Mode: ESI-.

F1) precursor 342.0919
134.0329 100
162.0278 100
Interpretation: Losses from the precursor: C6H12O6 to 162.0278. The ion is C15H17O9-. The selected precursor is its M+1 isotope peak. It comes off at 164 s. Collision energy 30.

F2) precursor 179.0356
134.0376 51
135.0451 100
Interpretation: Losses from the precursor: CO2 to 135.0451. [M-H]- of C9H8O4, probably Caffeic acid, O=C(O)C=Cc1ccc(O)c(O)c1. Estimated probability 0.73. The spectrum may be mixed. It comes off at 168 s. Collision energy 30.
Ranked candidates for C9H8O4 [M-H]-: 0.73 Caffeic acid, O=C(O)C=Cc1ccc(O)c(O)c1; 0.27 not listed

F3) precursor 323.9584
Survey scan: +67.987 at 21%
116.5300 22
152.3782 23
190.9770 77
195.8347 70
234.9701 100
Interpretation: Reads as inorganic or metal-containing ion. A better scan would help confirm this. Estimated probability 0.78. It comes off at 172 s. Collision energy 30.

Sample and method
Source: Ipomoea batatas
Instrument: Shimadzu LCMS-9030
Study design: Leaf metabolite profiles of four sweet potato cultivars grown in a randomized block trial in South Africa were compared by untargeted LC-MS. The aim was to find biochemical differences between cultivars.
Material: leaves
Extract: 80% methanol
Method: reversed-phase C18, negative mode, Shimadzu LCMS-9030 qTOF
Strain: Atacama
Study: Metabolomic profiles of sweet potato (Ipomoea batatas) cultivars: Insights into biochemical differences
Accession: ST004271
